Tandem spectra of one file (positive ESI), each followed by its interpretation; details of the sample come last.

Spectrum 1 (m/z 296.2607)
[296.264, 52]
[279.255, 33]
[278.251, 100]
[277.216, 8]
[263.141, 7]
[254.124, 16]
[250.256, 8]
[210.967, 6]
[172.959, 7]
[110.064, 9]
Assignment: Mass differences fit H2O to 278.251. Tentative formulas, best first: C18H34NO2+ 0.90. If right, neutral C18H33NO2, [M+H]+. Assuming C18H34NO2+: fragment formulas: 278.251 C18H32NO+, 250.256 C17H32N+. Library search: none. Retention 8.1 min.

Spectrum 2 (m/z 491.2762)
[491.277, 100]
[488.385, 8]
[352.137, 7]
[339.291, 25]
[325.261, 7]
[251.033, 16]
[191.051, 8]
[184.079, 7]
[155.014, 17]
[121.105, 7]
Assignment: The ion is C22H45NaO8P+. This scan alone may not settle the call. Retention 8.1 min.

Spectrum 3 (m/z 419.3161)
[419.320, 59] "C26H43O4+ precursor"
[399.333, 26]
[374.279, 20]
[373.277, 100] "C24H37O3+ (loss of C2H6O)"
[355.267, 56] "C24H35O2+ (loss of C2H8O2)"
[337.254, 34] "C24H33O+ (loss of C2H10O3)"
[309.259, 23] "C23H33+"
[213.163, 17] "C16H21+"
[149.135, 16]
[145.104, 20]
Assignment: Tentative composition C26H43O4+. Likely class: Steroids and steroid derivatives. Estimated probability 0.82. Retention 8.2 min.

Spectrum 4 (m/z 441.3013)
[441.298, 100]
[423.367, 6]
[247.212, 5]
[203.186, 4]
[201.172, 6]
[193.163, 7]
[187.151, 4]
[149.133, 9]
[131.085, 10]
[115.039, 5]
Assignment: Tentative composition C26H42NaO4+. This ion alone may not settle the call. Retention 8.2 min.

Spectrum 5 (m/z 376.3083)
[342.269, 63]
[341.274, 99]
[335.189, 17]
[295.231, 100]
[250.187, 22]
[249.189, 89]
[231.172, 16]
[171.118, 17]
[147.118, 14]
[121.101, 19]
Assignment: Tentative composition C20H42NO5+. This ion alone may not settle the call. Much of the strong signal is not assigned to this ion. Retention 8.2 min.

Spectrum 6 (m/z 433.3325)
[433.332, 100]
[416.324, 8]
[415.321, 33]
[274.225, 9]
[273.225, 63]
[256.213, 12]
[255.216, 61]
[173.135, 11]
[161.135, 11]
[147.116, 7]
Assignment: The ion is C27H45O4+. This scan alone may not settle the call. Retention 8.2 min.

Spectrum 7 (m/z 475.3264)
[475.329, 100] "C25H47O8+ precursor"
[457.328, 11]
[314.282, 30]
[313.273, 62] "C19H37O3+"
[239.239, 23] "C16H31O+"
[127.037, 13]
[103.040, 13] "C4H7O3+"
[97.029, 12] "C5H5O2+"
[95.085, 20] "C7H11+"
[91.039, 13] "C3H7O3+"
Assignment: Tentative composition C25H47O8+. This scan alone may not settle the call. Estimated probability 0.79. Retention 8.2 min.

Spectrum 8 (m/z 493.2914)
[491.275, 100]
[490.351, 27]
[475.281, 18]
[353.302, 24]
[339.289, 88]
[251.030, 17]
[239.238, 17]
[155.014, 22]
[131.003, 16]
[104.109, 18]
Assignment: Mass differences fit H2O to 475.281. No formula scored well. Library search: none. Retention 8.3 min.

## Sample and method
Source: Mus musculus
Mass spectrometer: maXis
Preparation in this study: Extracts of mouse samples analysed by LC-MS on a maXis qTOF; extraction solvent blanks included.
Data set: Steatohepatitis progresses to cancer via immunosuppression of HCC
Keywords: HCC, NAFLD, NASH
